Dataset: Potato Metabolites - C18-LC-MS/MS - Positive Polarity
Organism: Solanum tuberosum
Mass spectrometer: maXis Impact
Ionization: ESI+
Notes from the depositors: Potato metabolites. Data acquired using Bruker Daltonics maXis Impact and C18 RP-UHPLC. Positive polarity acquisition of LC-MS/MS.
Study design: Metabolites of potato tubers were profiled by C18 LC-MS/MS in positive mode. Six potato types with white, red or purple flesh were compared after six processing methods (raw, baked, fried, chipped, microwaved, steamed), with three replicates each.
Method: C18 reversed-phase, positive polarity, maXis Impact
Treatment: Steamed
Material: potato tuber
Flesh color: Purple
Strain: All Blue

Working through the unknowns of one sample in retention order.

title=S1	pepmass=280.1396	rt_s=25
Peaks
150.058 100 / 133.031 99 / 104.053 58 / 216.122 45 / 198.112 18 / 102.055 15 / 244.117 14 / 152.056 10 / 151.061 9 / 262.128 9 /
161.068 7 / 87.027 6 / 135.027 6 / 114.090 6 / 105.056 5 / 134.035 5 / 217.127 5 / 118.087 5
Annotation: Ion formula probably C11H22NO7+. Much of the strong signal is not assigned to this ion.

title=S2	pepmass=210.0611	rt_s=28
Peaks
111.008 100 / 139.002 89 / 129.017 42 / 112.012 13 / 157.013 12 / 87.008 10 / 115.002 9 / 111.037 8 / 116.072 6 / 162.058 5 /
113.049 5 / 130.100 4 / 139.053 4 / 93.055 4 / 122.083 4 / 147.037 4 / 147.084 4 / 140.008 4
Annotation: [M+NH4]+ of C6H8O7, probably Citric acid, O=C(O)CC(O)(CC(=O)O)C(=O)O.
Possible structures for C6H8O7 [M+NH4]+ (probability): Citric acid, O=C(O)CC(O)(CC(=O)O)C(=O)O, p=0.77; none of these, p=0.23
Peak formulas, by exact mass: 87.008: C3H3O3+ loss of C3H9NO4; 111.008: C5H3O3+ loss of CH9NO4; 115.002: C4H3O4+ loss of C2H9NO3; 129.017: C5H5O4+ loss of CH7NO3; 157.013: C6H5O5+ loss of 2 H2O + NH3

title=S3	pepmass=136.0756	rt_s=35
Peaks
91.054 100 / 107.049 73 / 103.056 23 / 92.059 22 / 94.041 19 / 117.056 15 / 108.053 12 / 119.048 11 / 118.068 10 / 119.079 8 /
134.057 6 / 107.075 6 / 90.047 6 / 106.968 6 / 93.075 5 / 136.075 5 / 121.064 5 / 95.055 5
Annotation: The ion is C8H10NO+. This scan alone may not settle the call.
Peak formulas, by exact mass: 91.054: C7H7+ loss of CH3NO; 107.049: C7H7O+ loss of CH3N; 119.048: C8H7O+ loss of NH3; 136.075: C8H10NO+ precursor

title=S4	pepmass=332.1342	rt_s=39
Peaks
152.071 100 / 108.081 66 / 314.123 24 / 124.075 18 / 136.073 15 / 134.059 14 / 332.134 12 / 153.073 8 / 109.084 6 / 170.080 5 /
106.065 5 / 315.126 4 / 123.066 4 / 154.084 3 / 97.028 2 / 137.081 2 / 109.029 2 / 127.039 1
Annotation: Tentatively Pyridoxine + O-Hex, Cc1ncc(COC2OC(CO)C(O)C(O)C2O)c(CO)c1O or a related isomer (C14H21NO8, [M+H]+).
Possible structures for C14H21NO8 [M+H]+ (probability): Pyridoxine + O-Hex, Cc1ncc(COC2OC(CO)C(O)C(O)C2O)c(CO)c1O, p=0.24; Cc1ncc(COCC2OC(O)C(O)C(O)C2O)c(CO)c1O, p=0.06; Cc1ncc(COC2(CO)OC(CO)C(O)C2O)c(CO)c1O, p=0.04; none of these, p=0.66
Peak formulas, by exact mass: 106.065: C7H8N+; 108.081: C7H10N+; 124.075: C7H10NO+; 134.059: C8H8NO+ loss of C6H14O7; 152.071: C8H10NO2+ loss of C6H12O6; 170.080: C8H12NO3+ loss of C6H10O5; 314.123: C14H20NO7+ loss of H2O; 332.134: C14H22NO8+ precursor

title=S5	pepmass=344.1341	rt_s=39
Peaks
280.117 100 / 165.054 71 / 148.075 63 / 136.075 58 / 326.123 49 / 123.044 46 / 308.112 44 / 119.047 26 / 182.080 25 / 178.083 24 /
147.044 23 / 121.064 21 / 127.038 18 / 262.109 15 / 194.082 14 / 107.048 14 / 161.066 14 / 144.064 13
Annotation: Likely N-Fructosyl tyrosine, O=C(O)C(Cc1ccc(O)cc1)NCC1(O)OC(CO)C(O)C1O or a close isomer (C15H21NO8, [M+H]+). Class: Carboxylic acids and derivatives.
Possible structures for C15H21NO8 [M+H]+ (probability): N-(1-deoxy-fructopyranos-1-yl)-tyrosine betaine, O=C(O)C(Cc1ccc(O)cc1)NCC1(O)OCC(O)C(O)C1O, p=0.16; N-Fructosyl tyrosine, O=C(O)C(Cc1ccc(O)cc1)NCC1(O)OC(CO)C(O)C1O, p=0.16; O=C(O)C(Cc1ccc(O)cc1)NCC(=O)C(O)C(O)C(O)CO, p=0.04; none of these, p=0.64
Peak formulas, by exact mass: 107.048: C7H7O+; 121.064: C8H9O+; 123.044: C7H7O2+; 127.038: C6H7O3+; 136.075: C8H10NO+; 144.064: C6H10NO3+; 147.044: C9H7O2+ loss of C6H15NO6; 148.075: C9H10NO+ loss of C6H12O7; 165.054: C9H9O3+ loss of C6H13NO5; 182.080: C9H12NO3+ loss of C6H10O5; 194.082: C10H12NO3+ loss of C5H10O5; 262.109: C14H16NO4+ loss of CH6O4; 280.117: C14H18NO5+ loss of CH2O2 + H2O; 308.112: C15H18NO6+ loss of 2 H2O; 326.123: C15H20NO7+ loss of H2O

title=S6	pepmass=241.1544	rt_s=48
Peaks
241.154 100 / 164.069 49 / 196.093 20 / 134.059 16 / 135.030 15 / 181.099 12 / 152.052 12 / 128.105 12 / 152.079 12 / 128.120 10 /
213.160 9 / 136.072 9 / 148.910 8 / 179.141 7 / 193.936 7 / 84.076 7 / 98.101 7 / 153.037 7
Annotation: Ion formula probably C12H21N2O3+. This scan alone may not settle the call.

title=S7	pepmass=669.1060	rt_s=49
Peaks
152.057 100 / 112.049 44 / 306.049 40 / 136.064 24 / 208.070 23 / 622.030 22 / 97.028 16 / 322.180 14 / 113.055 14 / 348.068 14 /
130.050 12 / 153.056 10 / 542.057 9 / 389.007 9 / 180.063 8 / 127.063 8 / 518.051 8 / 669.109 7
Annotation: Ion formula probably C19H27N8O15P2+.
Possible structures for C19H26N8O15P2 [M+H]+ (probability): Nc1ccn(C2OC(COP(=O)(O)OC3C(COP(=O)(O)O)OC(n4cnc5c(O)nc(N)nc54)C3O)C(O)C2O)c(=O)n1, p=0.14; Nc1ccn(C2OC(COP(=O)(O)OC3C(O)C(COP(=O)(O)O)OC3n3cnc4c(=O)[nH]c(N)nc43)C(O)C2O)c(=O)n1, p=0.09; Nc1ccn(C2OC(COP(=O)(O)O)C(OP(=O)(O)OCC3OC(n4cnc5c(=O)[nH]c(N)nc54)C(O)C3O)C2O)c(=O)n1, p=0.06; Nc1ccn(C2OC(COP(=O)(O)OP(=O)(O)OCC3OC(n4cnc5c(=O)[nH]c(N)nc54)C(O)C3O)C(O)C2O)c(=O)n1, p=0.06; none of these, p=0.65
Peak formulas, by exact mass: 97.028: C5H5O2+; 112.049: C4H6N3O+; 130.050: C5H8NO3+; 153.056: C8H9O3+; 669.109: C19H27N8O15P2+ precursor

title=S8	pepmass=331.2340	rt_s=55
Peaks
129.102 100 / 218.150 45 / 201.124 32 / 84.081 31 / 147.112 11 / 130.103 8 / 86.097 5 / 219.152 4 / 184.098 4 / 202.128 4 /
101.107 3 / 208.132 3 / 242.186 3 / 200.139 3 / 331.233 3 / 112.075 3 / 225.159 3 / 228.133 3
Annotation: Tentatively Lys-Leu-Ala, CC(C)CC(NC(=O)C(N)CCCCN)C(=O)NC(C)C(=O)O or a related isomer (C15H30N4O4, [M+H]+).
Peak formulas, by exact mass: 84.081: C5H10N+; 86.097: C5H12N+; 147.112: C6H15N2O2+ loss of C9H16N2O2; 201.124: C9H17N2O3+ loss of C6H14N2O; 218.150: C9H20N3O3+ loss of C6H11NO; 331.233: C15H31N4O4+ precursor

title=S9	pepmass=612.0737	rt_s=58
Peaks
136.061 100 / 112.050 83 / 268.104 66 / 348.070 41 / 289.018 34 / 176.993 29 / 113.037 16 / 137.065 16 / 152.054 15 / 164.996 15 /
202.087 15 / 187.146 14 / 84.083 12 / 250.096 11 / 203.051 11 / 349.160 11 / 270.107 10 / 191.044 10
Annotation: Ion formula probably C18H24N5O15P2+. Another ion of the same compound would help confirm this.
Peak formulas, by exact mass: 112.050: C4H6N3O+

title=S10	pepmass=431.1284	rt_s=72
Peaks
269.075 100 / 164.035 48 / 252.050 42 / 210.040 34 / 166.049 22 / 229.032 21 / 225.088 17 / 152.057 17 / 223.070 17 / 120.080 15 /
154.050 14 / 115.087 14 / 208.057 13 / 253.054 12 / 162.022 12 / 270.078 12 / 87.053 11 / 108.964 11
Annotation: Precursor loses C6H10O5 to 269.075. By mass alone: 120.080 C8H10N+, 115.087 C5H11N2O+. Possible markers: 120.080 (phenylalanine immonium).

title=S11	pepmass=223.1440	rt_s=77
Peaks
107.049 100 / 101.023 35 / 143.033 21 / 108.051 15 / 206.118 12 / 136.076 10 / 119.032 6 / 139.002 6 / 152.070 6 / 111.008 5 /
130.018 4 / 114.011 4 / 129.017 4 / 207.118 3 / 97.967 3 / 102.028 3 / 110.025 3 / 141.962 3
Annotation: The ion is C12H19N2O2+. This scan alone may not settle the call.
Peak formulas, by exact mass: 107.049: C7H7O+ loss of C5H12N2O; 136.076: C8H10NO+ loss of C4H9NO; 152.070: C8H10NO2+ loss of C4H9N; 206.118: C12H16NO2+ loss of NH3

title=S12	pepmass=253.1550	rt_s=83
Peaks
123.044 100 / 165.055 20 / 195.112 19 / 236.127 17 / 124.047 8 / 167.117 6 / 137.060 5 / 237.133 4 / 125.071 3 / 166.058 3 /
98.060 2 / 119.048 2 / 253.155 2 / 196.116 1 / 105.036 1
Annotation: [M+H]+ of C13H20N2O3, probably N-(4-aminobutyl)-3-(3,4-dihydroxyphenyl)propanimidic acid, NCCCCNC(=O)CCc1ccc(O)c(O)c1. Class: Phenols.
Possible structures for C13H20N2O3 [M+H]+ (probability): N-(4-aminobutyl)-3-(3,4-dihydroxyphenyl)propanimidic acid, NCCCCNC(=O)CCc1ccc(O)c(O)c1, p=0.72; none of these, p=0.28
Peak formulas, by exact mass: 123.044: C7H7O2+ from *Cc1ccc(O)c(O)c1; 137.060: C8H9O2+ from *CCc1ccc(O)c(O)c1; 165.055: C9H9O3+ from *C(=O)CCc1ccc(O)c(O)c1; 167.117: C9H15N2O+ loss of C4H6O2; 195.112: C10H15N2O2+ loss of C3H6O; 236.127: C13H18NO3+ loss of NH3; 253.155: C13H21N2O3+ precursor

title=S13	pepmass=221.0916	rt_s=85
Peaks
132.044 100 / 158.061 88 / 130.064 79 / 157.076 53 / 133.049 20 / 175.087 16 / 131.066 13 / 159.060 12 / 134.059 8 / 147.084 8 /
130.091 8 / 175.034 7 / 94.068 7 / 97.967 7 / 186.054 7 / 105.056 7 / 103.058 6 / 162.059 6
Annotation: Ion C11H13N2O3+, likely [M+H]+ of C11H12N2O3; structure open. This scan alone may not settle the call.
Possible structures for C11H12N2O3 [M+H]+ (probability): Oxindolylalanine, NC(CC1C(=O)Nc2ccccc21)C(=O)O, p=0.35; 2-amino-3-(3-hydroxyindol-3-yl)propanoic acid, NC(CC1(O)C=Nc2ccccc21)C(=O)O, p=0.05; 2-(3-amino-2-oxo-3,4-dihydro-1H-quinolin-4-yl)acetic acid, NC1C(=O)Nc2ccccc2C1CC(=O)O, p=0.04; none of these, p=0.56
Peak formulas, by exact mass: 105.056: C4H9O3+ loss of C7H4N2; 130.064: C9H8N+ loss of C2H5NO3; 132.044: C8H6NO+ loss of C3H7NO2; 134.059: C8H8NO+ loss of C3H5NO2; 157.076: C10H9N2+ loss of CH2O2 + H2O; 175.087: C10H11N2O+ loss of CH2O2; 186.054: C11H8NO2+ loss of H2O + NH3

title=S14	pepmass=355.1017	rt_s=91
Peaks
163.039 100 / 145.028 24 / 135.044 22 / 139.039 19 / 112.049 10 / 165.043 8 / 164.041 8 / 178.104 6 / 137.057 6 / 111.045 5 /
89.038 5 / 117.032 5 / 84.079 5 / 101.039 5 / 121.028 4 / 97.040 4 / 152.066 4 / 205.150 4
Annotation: Ion C16H19O9+, likely [M+H]+ of C16H18O9; structure open.
Peak formulas, by exact mass: 89.038: C7H5+; 101.039: C8H5+; 111.045: C6H7O2+; 121.028: C7H5O2+; 135.044: C8H7O2+; 139.039: C7H7O3+; 145.028: C9H5O2+; 163.039: C9H7O3+ loss of C7H12O6

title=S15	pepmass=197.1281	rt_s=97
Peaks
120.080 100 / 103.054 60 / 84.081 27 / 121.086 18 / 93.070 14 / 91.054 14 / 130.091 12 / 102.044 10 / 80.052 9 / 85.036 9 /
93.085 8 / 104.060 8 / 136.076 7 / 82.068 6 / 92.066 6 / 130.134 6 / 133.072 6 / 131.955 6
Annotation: Ion C10H17N2O2+, likely [M+H]+ of C10H16N2O2; structure open. This scan alone may not settle the call.
Peak formulas, by exact mass: 84.081: C5H10N+ loss of C5H7NO2; 91.054: C7H7+ loss of C3H10N2O2; 93.070: C7H9+ loss of C3H8N2O2; 103.054: C8H7+ loss of C2H10N2O2; 120.080: C8H10N+ loss of C2H7NO2; 136.076: C8H10NO+ loss of C2H7NO

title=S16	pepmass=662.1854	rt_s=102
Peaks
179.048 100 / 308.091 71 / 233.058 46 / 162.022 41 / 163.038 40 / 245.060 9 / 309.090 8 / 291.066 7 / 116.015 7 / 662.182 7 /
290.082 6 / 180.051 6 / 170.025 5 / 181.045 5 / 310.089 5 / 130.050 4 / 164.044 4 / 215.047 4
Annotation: Ion C26H36N3O15S+, likely [M+H]+ of C26H35N3O15S; structure open. Class: Carboxylic acids and derivatives.
Peak formulas, by exact mass: 116.015: C4H6NOS+; 130.050: C5H8NO3+; 162.022: C5H8NO3S+; 163.038: C9H7O3+; 164.044: C7H6N3O2+; 181.045: C4H9N2O6+; 662.182: C26H36N3O15S+ precursor

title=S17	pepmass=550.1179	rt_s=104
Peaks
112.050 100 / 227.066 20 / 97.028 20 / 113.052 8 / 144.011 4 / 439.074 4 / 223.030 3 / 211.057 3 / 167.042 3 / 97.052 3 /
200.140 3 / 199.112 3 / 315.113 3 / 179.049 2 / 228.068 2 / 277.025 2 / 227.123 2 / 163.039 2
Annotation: Tentatively Nc1ccn(C2OC(COP(=O)(O)OC3C(O)C(CO)OC3n3ccc(=O)[nH]c3=O)C(O)C2O)c(=O)n1 or a related isomer (C18H24N5O13P, [M+H]+).
Possible structures for C18H24N5O13P [M+H]+ (probability): Nc1ccn(C2OC(CO)C(OP(=O)(O)OCC3OC(n4ccc(=O)[nH]c4=O)C(O)C3O)C2O)c(=O)n1, p=0.30; Nc1ccn(C2OC(COP(=O)(O)OC3C(CO)OC(n4ccc(=O)[nH]c4=O)C3O)C(O)C2O)c(=O)n1, p=0.29; Nc1ccn(C2OC(COP(=O)(O)OC3C(O)C(CO)OC3n3ccc(=O)[nH]c3=O)C(O)C2O)c(=O)n1, p=0.05; none of these, p=0.36
Peak formulas, by exact mass: 97.028: C5H5O2+; 112.050: C4H6N3O+

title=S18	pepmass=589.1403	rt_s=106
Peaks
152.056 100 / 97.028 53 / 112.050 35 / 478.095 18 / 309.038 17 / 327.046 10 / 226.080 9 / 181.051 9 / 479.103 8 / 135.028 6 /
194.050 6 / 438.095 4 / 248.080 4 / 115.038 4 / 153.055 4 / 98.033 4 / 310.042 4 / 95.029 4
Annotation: Tentatively Nc1ccn(C2OC(COP(=O)(O)OC3C(CO)OC(n4cnc5c(=O)[nH]c(N)nc54)C3O)C(O)C2O)c(=O)n1 or a related isomer (C19H25N8O12P, [M+H]+).
Possible structures for C19H25N8O12P [M+H]+ (probability): Nc1ccn(C2OC(COP(=O)(O)OC3C(CO)OC(n4cnc5c(=O)[nH]c(N)nc54)C3O)C(O)C2O)c(=O)n1, p=0.14; N=c1ccn(C2OC(CO)C(O)C2OP(=O)(O)OCC2OC(n3cnc4c(O)nc(=N)[nH]c43)C(O)C2O)c(O)n1, p=0.12; Nc1ccn(C2OC(CO)C(OP(=O)(O)OCC3OC(n4cnc5c(=O)[nH]c(N)nc54)C(O)C3O)C2O)c(=O)n1, p=0.06; none of these, p=0.68
Peak formulas, by exact mass: 97.028: C5H5O2+; 112.050: C4H6N3O+; 115.038: C5H7O3+; 135.028: C4H7O5+; 153.055: C8H9O3+

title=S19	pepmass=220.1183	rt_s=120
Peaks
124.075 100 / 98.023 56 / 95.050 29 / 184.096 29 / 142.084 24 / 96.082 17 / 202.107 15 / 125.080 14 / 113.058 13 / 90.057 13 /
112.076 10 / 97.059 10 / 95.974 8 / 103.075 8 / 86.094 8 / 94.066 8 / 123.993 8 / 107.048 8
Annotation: [M+H]+ of C9H17NO5, probably pantothenic acid, CC(C)(CO)C(O)C(=O)NCCC(=O)O.
Possible structures for C9H17NO5 [M+H]+ (probability): pantothenic acid, CC(C)(CO)C(O)C(=O)NCCC(=O)O, p=0.90; none of these, p=0.10
Peak formulas, by exact mass: 95.050: C6H7O+ loss of C3H11NO4; 98.023: C4H4NO2+ loss of C5H14O3; 103.075: C5H11O2+ from *C(O)C(C)(C)CO; 107.048: C7H7O+ loss of C2H11NO4; 112.076: C6H10NO+ loss of C3H8O4; 113.058: C6H9O2+ loss of C3H9NO3; 124.075: C7H10NO+ loss of C2H8O4; 184.096: C9H14NO3+ loss of 2 H2O; 202.107: C9H16NO4+ loss of H2O

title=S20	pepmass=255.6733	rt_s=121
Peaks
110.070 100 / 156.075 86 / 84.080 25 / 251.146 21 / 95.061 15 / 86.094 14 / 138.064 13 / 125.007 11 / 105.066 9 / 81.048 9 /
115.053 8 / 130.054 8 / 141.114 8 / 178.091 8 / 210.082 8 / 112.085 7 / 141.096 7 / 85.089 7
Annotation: No confident match or formula.

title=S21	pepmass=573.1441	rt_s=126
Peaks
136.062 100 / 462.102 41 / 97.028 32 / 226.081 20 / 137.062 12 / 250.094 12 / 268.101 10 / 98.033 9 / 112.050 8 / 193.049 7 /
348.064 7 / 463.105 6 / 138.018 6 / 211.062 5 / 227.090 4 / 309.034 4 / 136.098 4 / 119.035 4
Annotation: Tentatively Nc1ccn(C2OC(CO)C(O)C2OP(=O)(O)OCC2OC(n3cnc4c(N)ncnc43)C(O)C2O)c(=O)n1 or a related isomer (C19H25N8O11P, [M+H]+).
Possible structures for C19H25N8O11P [M+H]+ (probability): Nc1ccn(C2OC(COP(=O)(O)OC3C(CO)OC(n4cnc5c(N)ncnc54)C3O)C(O)C2O)c(=O)n1, p=0.17; Nc1ccn(C2OC(COP(=O)(O)OC3C(O)C(CO)OC3n3cnc4c(N)ncnc43)C(O)C2O)c(=O)n1, p=0.15; Nc1ccn(C2OC(CO)C(O)C2OP(=O)(O)OCC2OC(n3cnc4c(N)ncnc43)C(O)C2O)c(=O)n1, p=0.13; CpA, Nc1ccn(C2OC(CO)C(OP(=O)(O)OCC3OC(n4cnc5c(N)ncnc54)C(O)C3O)C2O)c(=O)n1, p=0.05; none of these, p=0.50
Peak formulas, by exact mass: 97.028: C5H5O2+; 112.050: C4H6N3O+; 136.098: C5H14NO3+; 138.018: C6H4NO3+

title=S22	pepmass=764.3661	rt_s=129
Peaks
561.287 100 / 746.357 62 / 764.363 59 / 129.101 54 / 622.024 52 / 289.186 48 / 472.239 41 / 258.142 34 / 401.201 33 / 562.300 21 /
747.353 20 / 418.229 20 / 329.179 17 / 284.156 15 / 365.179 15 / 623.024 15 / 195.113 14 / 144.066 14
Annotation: Tentatively CC(=O)NC1C(O)OC(CO)C(O)C1OC(C)C(=O)NC(C)C(=O)NC(CCC(=O)NC(CCCCN)C(=O)NC(C)C(=O)NC(C)C(=O)O)C(=O)O or a related isomer (C31H53N7O15, [M+H]+).
Possible structures for C31H53N7O15 [M+H]+ (probability): CC(=O)NC1C(O)OC(CO)C(O)C1OC(C)C(=O)NC(C)C(=O)NC(CCC(=O)NC(CCCCN)C(=O)NC(C)C(=O)NC(C)C(=O)O)C(=O)O, p=0.57; none of these, p=0.43
Peak formulas, by exact mass: 144.066: C6H10NO3+; 195.113: C10H15N2O2+; 284.156: C8H22N5O6+; 289.186: C12H25N4O4+; 561.287: C23H41N6O10+; 746.357: C31H52N7O14+ loss of H2O; 764.363: C31H54N7O15+ precursor

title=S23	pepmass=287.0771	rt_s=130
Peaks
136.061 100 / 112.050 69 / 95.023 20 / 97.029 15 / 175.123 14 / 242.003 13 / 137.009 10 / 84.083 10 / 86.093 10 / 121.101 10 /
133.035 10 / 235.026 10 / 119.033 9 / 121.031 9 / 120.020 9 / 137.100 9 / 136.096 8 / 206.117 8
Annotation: Candidate ion formulas, none certain: C13H11N4O4+ (63% of fragment height).

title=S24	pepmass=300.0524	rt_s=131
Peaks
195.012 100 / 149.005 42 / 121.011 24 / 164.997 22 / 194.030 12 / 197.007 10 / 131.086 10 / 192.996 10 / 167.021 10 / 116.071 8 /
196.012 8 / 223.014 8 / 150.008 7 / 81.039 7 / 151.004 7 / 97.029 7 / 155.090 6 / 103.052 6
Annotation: By mass alone: 131.086 C10H11+, 116.071 C5H10NO2+, 97.029 C5H5O2+.

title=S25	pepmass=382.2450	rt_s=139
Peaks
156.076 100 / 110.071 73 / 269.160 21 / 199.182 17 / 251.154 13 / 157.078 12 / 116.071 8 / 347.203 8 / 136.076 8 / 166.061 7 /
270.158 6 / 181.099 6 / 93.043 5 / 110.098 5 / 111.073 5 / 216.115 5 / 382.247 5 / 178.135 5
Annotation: Tentatively CCC(C)C(NC(=O)C(N)CC(C)C)C(=O)NC(Cc1cnc[nH]1)C(=O)O or a related isomer (C18H31N5O4, [M+H]+).
Peak formulas, by exact mass: 93.043: C5H5N2+; 110.071: C5H8N3+; 116.071: C5H10NO2+; 136.076: C8H10NO+; 156.076: C6H10N3O2+; 166.061: C7H8N3O2+; 181.099: C14H13+; 199.182: C11H23N2O+ loss of C7H9N3O3; 251.154: C17H19N2+ loss of CH13N3O4; 269.160: C12H21N4O3+ loss of C6H11NO; 382.247: C18H32N5O4+ precursor
